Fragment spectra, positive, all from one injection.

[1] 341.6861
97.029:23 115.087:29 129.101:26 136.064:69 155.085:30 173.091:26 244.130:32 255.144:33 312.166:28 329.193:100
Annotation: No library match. No confident formula. Small ions: 115.087 C5H11N2O+. Elutes at 1.0 min.

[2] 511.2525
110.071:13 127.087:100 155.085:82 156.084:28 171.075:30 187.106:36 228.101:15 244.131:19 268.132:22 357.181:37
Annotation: Ion formula probably C22H35N6O8+. A better scan would help confirm this. Estimated probability 0.71. Elutes at 1.3 min.
Structure candidates for C22H34N6O8 [M+H]+, most likely first: CC(NC(=O)C1CCCN1C(=O)CNC(=O)C1CC(O)CN1C(=O)C1CCCN1C(=O)CN)C(=O)O 10%; other 90%
Annotated peaks: 127.087 = C6H11N2O+; 171.075 = C5H9N5O2+•; 244.131 = C10H18N3O4+; 268.132 = C12H18N3O4+

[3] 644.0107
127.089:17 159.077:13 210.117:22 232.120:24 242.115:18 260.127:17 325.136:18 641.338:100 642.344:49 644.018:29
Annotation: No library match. No confident formula. Small ions: 159.077 C6H11N2O3+. Elutes at 1.0 min.

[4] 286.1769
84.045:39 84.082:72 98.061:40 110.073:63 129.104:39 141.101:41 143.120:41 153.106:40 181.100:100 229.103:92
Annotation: C13H24N3O4+; most likely C13H23N3O4 as [M+H]+. No structure assigned. A better scan would help confirm this. Estimated probability 0.89. Elutes at 1.2 min.
Structure candidates for C13H23N3O4 [M+H]+, most likely first: CC(C)CC(N)C(=O)NCC(=O)N1CCCC1C(=O)O 7%; Gly-Leu-Pro, CC(C)CC(NC(=O)CN)C(=O)N1CCCC1C(=O)O 4%; other 89%
Annotated peaks: 84.045 = C4H6NO+; 84.082 = C5H10N+; 98.061 = C5H8NO+; 110.073 = C5H8N3+; 129.104 = C6H13N2O+; 143.120 = C7H15N2O+

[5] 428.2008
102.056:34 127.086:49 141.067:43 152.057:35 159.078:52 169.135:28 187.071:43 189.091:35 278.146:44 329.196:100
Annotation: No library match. No confident formula. Small ions: 102.056 C4H8NO2+. Elutes at 1.2 min.

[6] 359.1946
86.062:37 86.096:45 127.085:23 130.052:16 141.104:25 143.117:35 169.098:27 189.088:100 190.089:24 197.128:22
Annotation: C15H27N4O6+; most likely C15H26N4O6 as [M+H]+. No structure assigned. Class: Carboxylic acids and derivatives. A better scan would help confirm this. Estimated probability 0.86. Elutes at 1.3 min.
Structure candidates for C15H26N4O6 [M+H]+, most likely first: CC(C)CC(NC(=O)CN)C(=O)N1CC(O)CC1C(=O)NCC(=O)O (in silico) 8%; CCC(C)C(NC(=O)CN)C(=O)N1CC(O)CC1C(=O)NCC(=O)O (in silico) 3%; other 89%
Annotated peaks: 86.096 = C5H12N+; 130.052 = C5H8NO3+; 141.104 = C7H13N2O+; 169.098 = C8H13N2O2+; 189.088 = C7H13N2O4+

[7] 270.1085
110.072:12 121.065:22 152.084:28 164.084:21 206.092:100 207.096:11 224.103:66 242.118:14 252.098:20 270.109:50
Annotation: Composition C11H16N3O5+; not identified further. Class: Carboxylic acids and derivatives. A better scan would help confirm this. Estimated probability 0.97. Elutes at 1.0 min.
Annotated peaks: 110.072 = C5H8N3+; 121.065 = C8H9O+; 164.084 = C10H12O2+•; 270.109 = C11H16N3O5+ (precursor)

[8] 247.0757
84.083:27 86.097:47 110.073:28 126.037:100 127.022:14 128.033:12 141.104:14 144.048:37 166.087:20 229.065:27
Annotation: Ion formula probably C9H15N2O4S+. A better scan would help confirm this. Estimated probability 0.64. Elutes at 1.1 min.
Annotated peaks: 86.097 = C5H12N+; 126.037 = C6H8NS+; 127.022 = C6H7OS+; 141.104 = C7H13N2O+; 144.048 = C6H10NOS+; 166.087 = C9H12NO2+ (H3NO2S lost); 229.065 = C9H13N2O3S+ (H2O lost)

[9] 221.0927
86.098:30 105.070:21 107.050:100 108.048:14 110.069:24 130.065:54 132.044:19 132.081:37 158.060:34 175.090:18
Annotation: C11H13N2O3+; most likely C11H12N2O3 as [M+H]+. No structure assigned. Estimated probability 0.79. Elutes at 1.3 min.
Annotated peaks: 105.070 = C8H9+; 107.050 = C7H7O+; 130.065 = C9H8N+ (C2H5NO3 lost); 132.081 = C9H10N+ (C2H3NO3 lost); 158.060 = C10H8NO+ (CH5NO2 lost)

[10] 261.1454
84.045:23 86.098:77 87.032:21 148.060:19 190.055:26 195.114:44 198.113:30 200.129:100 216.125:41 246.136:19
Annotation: C11H21N2O5+; most likely C11H20N2O5 as [M+H]+. No structure assigned. Estimated probability 0.73. Elutes at 0.9 min.
Annotated peaks: 84.045 = C4H6NO+; 86.098 = C5H12N+; 148.060 = C5H10NO4+; 195.114 = C10H15N2O2+ (CH6O3 lost); 198.113 = C10H16NO3+ (CH5NO2 lost); 200.129 = C10H18NO3+ (CH3NO2 lost); 216.125 = C10H18NO4+ (CH3NO lost)

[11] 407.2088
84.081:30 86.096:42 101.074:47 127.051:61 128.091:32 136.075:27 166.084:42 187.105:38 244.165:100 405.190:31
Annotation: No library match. No confident formula. Small ions: 86.096 C5H12N+, 84.081 C5H10N+. Often a marker: 86.096 (leucine or isoleucine immonium), 84.081 (lysine or pipecolate immonium); isomers are possible. Elutes at 1.2 min.

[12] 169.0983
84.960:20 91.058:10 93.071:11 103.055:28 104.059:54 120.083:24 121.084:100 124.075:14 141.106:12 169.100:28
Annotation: Ion formula probably C8H13N2O2+. Elutes at 1.2 min.

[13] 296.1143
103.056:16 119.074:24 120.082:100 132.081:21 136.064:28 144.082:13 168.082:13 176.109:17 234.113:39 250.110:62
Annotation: C14H18NO6+; most likely C14H17NO6 as [M+H]+. No structure assigned. Estimated probability 0.84. Elutes at 1.3 min.
Structure candidates for C14H17NO6 [M+H]+, most likely first: 2-[[(1R)-1-carboxy-2-phenylethyl]amino]pentanedioic acid, O=C(O)CCC(NC(Cc1ccccc1)C(=O)O)C(=O)O 19%; other 81%
Annotated peaks: 119.074 = C8H9N+•; 120.082 = C8H10N+; 132.081 = C9H10N+; 144.082 = C10H10N+; 168.082 = C12H10N+; 176.109 = C11H14NO+; 234.113 = C13H16NO3+ (CH2O3 lost); 250.110 = C13H16NO4+ (CH2O2 lost)

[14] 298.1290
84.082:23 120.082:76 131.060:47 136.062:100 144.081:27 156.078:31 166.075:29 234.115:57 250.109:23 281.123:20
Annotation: C14H20NO6+; most likely C14H19NO6 as [M+H]+. No structure assigned. A better scan would help confirm this. Estimated probability 0.86. Elutes at 1.3 min.
Structure candidates for C14H19NO6 [M+H]+, most likely first: O=C(O)C(Cc1ccccc1)NCC(=O)C(O)C(O)CO 9%; O=C(O)C(Cc1ccccc1)NCC1(O)OCC(O)C1O 7%; O=CC(NC(Cc1ccccc1)C(=O)O)C(O)C(O)CO (in silico) 4%; other 80%
Annotated peaks: 84.082 = C5H10N+; 120.082 = C8H10N+; 136.062 = C4H10NO4+; 144.081 = C10H10N+; 234.115 = C13H16NO3+ (CH2O2 + H2O lost); 250.109 = C13H16NO4+ (CH4O2 lost)

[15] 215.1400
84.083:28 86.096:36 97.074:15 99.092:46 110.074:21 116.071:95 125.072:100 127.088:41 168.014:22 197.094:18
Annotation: C10H19N2O3+; most likely C10H18N2O3 as [M+H]+. No structure assigned. A better scan would help confirm this. Estimated probability 0.90. Elutes at 1.1 min.
Structure candidates for C10H18N2O3 [M+H]+, most likely first: Valylproline, CC(C)C(N)C(=O)N1CCCC1C(=O)O 22%; other 78%
Annotated peaks: 86.096 = C5H12N+; 99.092 = C5H11N2+; 116.071 = C5H10NO2+ (C5H9NO lost); 125.072 = C6H9N2O+ (C4H10O2 lost); 127.088 = C6H11N2O+ (C4H8O2 lost)

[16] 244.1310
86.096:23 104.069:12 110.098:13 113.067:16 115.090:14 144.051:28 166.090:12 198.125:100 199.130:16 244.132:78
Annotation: Ion formula probably C10H18N3O4+. A better scan would help confirm this. Elutes at 1.2 min.

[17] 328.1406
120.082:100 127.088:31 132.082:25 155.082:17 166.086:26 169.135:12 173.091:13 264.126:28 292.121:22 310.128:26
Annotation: C15H22NO7+; most likely C15H21NO7 as [M+H]+. No structure assigned. A better scan would help confirm this. Estimated probability 0.73. Elutes at 1.2 min.
Annotated peaks: 120.082 = C8H10N+; 132.082 = C9H10N+; 264.126 = C14H18NO4+ (CH2O2 + H2O lost); 292.121 = C15H18NO5+ (2 H2O lost); 310.128 = C15H20NO6+ (H2O lost)

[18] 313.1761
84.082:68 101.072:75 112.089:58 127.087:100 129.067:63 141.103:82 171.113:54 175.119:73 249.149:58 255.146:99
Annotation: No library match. No confident formula. Small ions: 101.072 C4H9N2O+, 84.082 C5H10N+. Often a marker: 84.082 (lysine or pipecolate immonium); isomers are possible. Elutes at 1.0 min.

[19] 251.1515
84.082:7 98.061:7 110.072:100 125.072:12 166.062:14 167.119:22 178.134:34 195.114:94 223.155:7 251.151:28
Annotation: C12H19N4O2+; most likely C12H18N4O2 as [M+H]+. No structure assigned. Estimated probability 0.84. Elutes at 1.0 min.
Structure candidates for C12H18N4O2 [M+H]+, most likely first: Cyclo(histidyl-leucyl), CC(C)CC1NC(=O)C(Cc2cnc[nH]2)NC1=O 37%; other 63%
Annotated peaks: 84.082 = C5H10N+; 98.061 = C5H8NO+; 110.072 = C5H8N3+; 125.072 = C6H9N2O+; 166.062 = C7H8N3O2+ (C5H11N lost); 167.119 = C9H15N2O+ (C3H4N2O lost); 178.134 = C10H16N3+ (C2H3NO2 lost); 195.114 = C10H15N2O2+ (C2H4N2 lost); 223.155 = C11H19N4O+ (CO lost); 251.151 = C12H19N4O2+ (precursor)

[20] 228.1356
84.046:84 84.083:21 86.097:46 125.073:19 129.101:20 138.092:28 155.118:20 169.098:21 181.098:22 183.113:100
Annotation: Ion formula probably C10H18N3O3+. A better scan would help confirm this. Estimated probability 0.75. Elutes at 1.3 min.
Annotated peaks: 84.046 = C4H6NO+; 86.097 = C5H12N+; 125.073 = C6H9N2O+; 138.092 = C8H12NO+ (C2H6N2O2 lost); 155.118 = C8H15N2O+ (C2H3NO2 lost); 169.098 = C8H13N2O2+ (C2H5NO lost); 181.098 = C9H13N2O2+ (CH5NO lost); 183.113 = C9H15N2O2+ (CH3NO lost)

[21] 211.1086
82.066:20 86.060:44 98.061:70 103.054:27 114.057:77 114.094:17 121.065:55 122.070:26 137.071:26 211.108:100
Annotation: Ion formula probably C10H15N2O3+. Estimated probability 0.52. Elutes at 1.2 min.
Structure candidates for C10H14N2O3 [M+H]+, most likely first: Cyclic-Pro-hyp, O=C1C2CC(O)CN2C(=O)C2CCCN12 21%; other 79%
Annotated peaks: 82.066 = C5H8N+; 86.060 = C4H8NO+; 98.061 = C5H8NO+; 121.065 = C8H9O+ (C2H6N2O2 lost); 137.071 = C7H9N2O+ (C3H6O2 lost); 211.108 = C10H15N2O3+ (precursor)

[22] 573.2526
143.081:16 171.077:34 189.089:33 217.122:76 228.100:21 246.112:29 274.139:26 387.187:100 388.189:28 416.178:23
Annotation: C23H37N6O11+; most likely C23H36N6O11 as [M+H]+. No structure assigned. A better scan would help confirm this. Estimated probability 0.90. Elutes at 1.0 min.
Structure candidates for C23H36N6O11 [M+H]+, most likely first: CC(O)C(NC(=O)C1CCCN1C(=O)CNC(=O)C1CC(O)CN1C(=O)C(CCC(=O)O)NC(=O)CN)C(=O)O (in silico) 13%; other 87%
Annotated peaks: 171.077 = C7H11N2O3+; 228.100 = C9H14N3O4+

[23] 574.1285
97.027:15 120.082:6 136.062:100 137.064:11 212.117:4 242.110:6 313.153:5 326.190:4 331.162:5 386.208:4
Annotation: C19H25N7O12P+; most likely C19H24N7O12P as [M+H]+. No structure assigned. Estimated probability 0.72. Elutes at 1.1 min.
Structure candidates for C19H24N7O12P [M+H]+, most likely first: Nc1ncnc2c1ncn2C1OC(CO)C(OP(=O)(O)OCC2OC(n3ccc(=O)[nH]c3=O)C(O)C2O)C1O 15%; Uridylyladenosine, Nc1ncnc2c1ncn2C1OC(COP(=O)(O)OC2C(CO)OC(n3ccc(=O)[nH]c3=O)C2O)C(O)C1O 9%; Nc1ncnc2c1ncn2C1OC(COP(=O)(O)OC2C(O)C(CO)OC2n2ccc(O)nc2=O)C(O)C1O 6%; Nc1ncnc2c1ncn2C1OC(CC2(n3ccc(=O)[nH]c3=O)OC(COP(=O)(O)O)C(O)C2O)C(O)C1O 6%; Nc1ncnc2c1ncn2C1OC(CC(OP(=O)(O)O)C2OC(n3ccc(=O)[nH]c3=O)C(O)C2O)C(O)C1O 5%; other 59%
Annotated peaks: 120.082 = C8H10N+; 136.062 = C5H6N5+

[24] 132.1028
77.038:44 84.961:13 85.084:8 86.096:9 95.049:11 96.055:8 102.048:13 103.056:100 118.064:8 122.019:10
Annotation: Composition C6H14NO2+; not identified further. Some main peaks are unassigned, so the spectrum may be mixed. Elutes at 1.2 min.

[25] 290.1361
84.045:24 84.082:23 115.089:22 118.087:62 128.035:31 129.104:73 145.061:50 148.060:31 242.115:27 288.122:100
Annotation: Ion formula probably C11H20N3O6+. A better scan would help confirm this. Estimated probability 0.81. Elutes at 1.0 min.
Annotated peaks: 84.045 = C4H6NO+; 84.082 = C5H10N+; 118.087 = C5H12NO2+; 128.035 = C5H6NO3+; 129.104 = C6H13N2O+; 145.061 = C5H9N2O3+; 242.115 = C10H16N3O4+ (CH4O2 lost)

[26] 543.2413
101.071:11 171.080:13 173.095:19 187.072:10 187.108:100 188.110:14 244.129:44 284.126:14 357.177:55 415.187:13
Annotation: C22H35N6O10+; most likely C22H34N6O10 as [M+H]+. No structure assigned. A better scan would help confirm this. Estimated probability 0.86. Elutes at 1.0 min.
Annotated peaks: 101.071 = C4H9N2O+; 171.080 = C10H9N3+•; 173.095 = C10H11N3+•; 187.072 = C7H11N2O4+; 284.126 = C12H18N3O5+

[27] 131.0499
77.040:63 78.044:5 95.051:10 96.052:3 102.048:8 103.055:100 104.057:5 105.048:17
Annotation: Composition C9H7O+; not identified further. A better scan would help confirm this. Estimated probability 0.98. Elutes at 1.1 min.
Annotated peaks: 77.040 = C6H5+ (C3H2O lost); 103.055 = C8H7+ (CO lost)

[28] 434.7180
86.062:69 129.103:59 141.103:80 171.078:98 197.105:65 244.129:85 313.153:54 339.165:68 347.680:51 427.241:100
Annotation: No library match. No confident formula. Small ions: 86.062 C4H8NO+. Elutes at 1.0 min.

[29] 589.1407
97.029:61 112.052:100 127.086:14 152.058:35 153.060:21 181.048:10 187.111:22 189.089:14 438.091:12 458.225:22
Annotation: [M+H]+ of C19H25N8O12P; a weak lead is Nc1ccn(C2OC(COP(=O)(O)OC3C(CO)OC(n4cnc5c(=O)[nH]c(N)nc54)C3O)C(O)C2O)c(=O)n1 or something close to it. Estimated probability 0.50. Elutes at 1.1 min.
Structure candidates for C19H25N8O12P [M+H]+, most likely first: Nc1ccn(C2OC(COP(=O)(O)OC3C(CO)OC(n4cnc5c(=O)[nH]c(N)nc54)C3O)C(O)C2O)c(=O)n1 34%; Nc1ccn(C2OC(COP(=O)(O)OC3C(O)C(CO)OC3n3cnc4c(=O)[nH]c(N)nc43)C(O)C2O)c(=O)n1 19%; Nc1ccn(C2OC(CO)C(OP(=O)(O)OCC3OC(n4cnc5c(=O)[nH]c(N)nc54)C(O)C3O)C2O)c(=O)n1 13%; N=c1ccn(C2OC(CO)C(O)C2OP(=O)(O)OCC2OC(n3cnc4c(O)nc(=N)[nH]c43)C(O)C2O)c(O)n1 5%; N=C1N=C2C(N=CN2C2OC(CO)C(C(OP(=O)(O)O)C3OC(n4ccc(N)nc4=O)C(O)C3O)C2O)C(=O)N1 4%; other 25%
Annotated peaks: 97.029 = C5H5O2+; 112.052 = C4H6N3O+; 152.058 = C5H6N5O+

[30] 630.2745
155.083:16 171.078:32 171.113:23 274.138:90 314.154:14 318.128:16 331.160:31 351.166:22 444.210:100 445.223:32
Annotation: C25H40N7O12+; most likely C25H39N7O12 as [M+H]+. No structure assigned. A better scan would help confirm this. Estimated probability 0.81. Elutes at 1.1 min.
Structure candidates for C25H39N7O12 [M+H]+, most likely first: CC(O)C(NC(=O)C1CCCN1C(=O)CNC(=O)C1CC(O)CN1C(=O)C(CCC(=O)O)NC(=O)CN)C(=O)NCC(=O)O (in silico) 12%; other 88%
Annotated peaks: 155.083 = C7H11N2O2+; 171.078 = C7H11N2O3+; 171.113 = C8H15N2O2+; 274.138 = C6H20N5O7+

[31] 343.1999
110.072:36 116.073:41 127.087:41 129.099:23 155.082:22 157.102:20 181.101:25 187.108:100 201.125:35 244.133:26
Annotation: Ion formula probably C15H27N4O5+. A better scan would help confirm this. Estimated probability 0.73. Elutes at 1.3 min.
Structure candidates for C15H26N4O5 [M+H]+, most likely first: Leu-Asn-Pro, CC(C)CC(N)C(=O)NC(CC(N)=O)C(=O)N1CCCC1C(=O)O 9%; Ile-Asn-Pro, CCC(C)C(N)C(=O)NC(CC(N)=O)C(=O)N1CCCC1C(=O)O 3%; other 88%
Annotated peaks: 110.072 = C5H8N3+; 127.087 = C6H11N2O+; 155.082 = C7H11N2O2+; 157.102 = C12H13+; 187.108 = C8H15N2O3+; 201.125 = C9H17N2O3+

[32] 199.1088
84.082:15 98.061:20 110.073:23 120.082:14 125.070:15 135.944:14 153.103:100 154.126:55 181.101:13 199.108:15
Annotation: C9H15N2O3+; most likely C9H14N2O3 as [M+H]+. No structure assigned. Estimated probability 0.78. Elutes at 1.1 min.
Annotated peaks: 84.082 = C5H10N+; 98.061 = C5H8NO+; 120.082 = C8H10N+ (CH5NO3 lost); 153.103 = C8H13N2O+ (CH2O2 lost); 199.108 = C9H15N2O3+ (precursor)

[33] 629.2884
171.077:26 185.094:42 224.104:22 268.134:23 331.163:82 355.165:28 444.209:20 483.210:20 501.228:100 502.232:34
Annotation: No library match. No confident formula. Elutes at 1.2 min.

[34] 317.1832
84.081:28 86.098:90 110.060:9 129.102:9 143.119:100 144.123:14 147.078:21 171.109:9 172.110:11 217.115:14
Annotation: C13H25N4O5+; most likely C13H24N4O5 as [M+H]+. No structure assigned. A better scan would help confirm this. Estimated probability 0.71. Elutes at 1.2 min.
Structure candidates for C13H24N4O5 [M+H]+, most likely first: Gly-Leu-Gln, CC(C)CC(NC(=O)CN)C(=O)NC(CCC(N)=O)C(=O)O 6%; Gly-Ile-Gln, CCC(C)C(NC(=O)CN)C(=O)NC(CCC(N)=O)C(=O)O 3%; CCC(C)C(NC(=O)CNC(=O)CN)C(=O)NC(C)C(=O)O 3%; other 88%
Annotated peaks: 84.081 = C5H10N+; 129.102 = C6H13N2O+; 143.119 = C7H15N2O+; 147.078 = C5H11N2O3+

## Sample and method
Source: Enterococcus faecium
Mass spectrometer: maXis
Study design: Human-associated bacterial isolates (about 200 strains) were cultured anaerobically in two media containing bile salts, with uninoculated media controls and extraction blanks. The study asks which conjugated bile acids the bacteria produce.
Extract: methanol
Material: bacterial culture
Time: 72 h anaerobic incubation
Medium: fecal culture medium with bile salts
Method: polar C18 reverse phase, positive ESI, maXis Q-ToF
Strain: Enterococcus faecium 513
Study: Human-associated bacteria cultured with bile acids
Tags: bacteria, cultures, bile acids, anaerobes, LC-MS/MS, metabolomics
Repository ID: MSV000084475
